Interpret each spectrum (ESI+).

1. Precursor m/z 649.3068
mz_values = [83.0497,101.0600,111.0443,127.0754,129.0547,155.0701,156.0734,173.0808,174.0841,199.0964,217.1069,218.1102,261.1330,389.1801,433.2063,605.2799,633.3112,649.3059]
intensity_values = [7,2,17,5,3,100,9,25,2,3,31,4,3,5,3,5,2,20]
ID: Peaks explained: 217.1069 C10H17O5+, 173.0808 C8H13O4+, 111.0443 C6H7O2+. Ion formula probably C30H49O15+. Confidence 0.66. Retention 5.3 min.
Chance of each structure for C30H48O15 [M+H]+: O=C1CCCCC(=O)OCCOCCOC(=O)CCCCC(=O)OCCOCCOC(=O)CCCCC(=O)OCCOCCO1 (in silico): 0.22; something else: 0.78

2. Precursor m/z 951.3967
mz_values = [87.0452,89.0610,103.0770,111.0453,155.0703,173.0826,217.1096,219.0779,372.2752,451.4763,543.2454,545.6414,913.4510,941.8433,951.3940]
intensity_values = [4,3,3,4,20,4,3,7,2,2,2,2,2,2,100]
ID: Low-mass fragments fit 103.0770 C5H11O2+, 89.0610 C4H9O2+, 87.0452 C4H7O2+. Retention 5.3 min.

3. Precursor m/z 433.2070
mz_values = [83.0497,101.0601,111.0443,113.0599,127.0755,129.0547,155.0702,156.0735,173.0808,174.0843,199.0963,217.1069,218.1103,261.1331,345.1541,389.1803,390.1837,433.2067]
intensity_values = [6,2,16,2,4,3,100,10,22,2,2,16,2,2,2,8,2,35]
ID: Assigned ions: 217.1069 C10H17O5+, 173.0808 C8H13O4+. Tentatively 1,4,7,14,17,20-hexaoxacyclohexacosane-8,13,21,26-tetrone, O=C1CCCCC(=O)OCCOCCOC(=O)CCCCC(=O)OCCOCCO1 (C20H32O10, [M+H]+). Class: Carboxylic acids and derivatives. Confidence 0.67. Retention 5.3 min.
Chance of each structure for C20H32O10 [M+H]+: 1,4,7,14,17,20-hexaoxacyclohexacosane-8,13,21,26-tetrone, O=C1CCCCC(=O)OCCOCCOC(=O)CCCCC(=O)OCCOCCO1: 0.67; something else: 0.33

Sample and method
Organism or sample type: Homo sapiens
Instrument: Q Exactive
Study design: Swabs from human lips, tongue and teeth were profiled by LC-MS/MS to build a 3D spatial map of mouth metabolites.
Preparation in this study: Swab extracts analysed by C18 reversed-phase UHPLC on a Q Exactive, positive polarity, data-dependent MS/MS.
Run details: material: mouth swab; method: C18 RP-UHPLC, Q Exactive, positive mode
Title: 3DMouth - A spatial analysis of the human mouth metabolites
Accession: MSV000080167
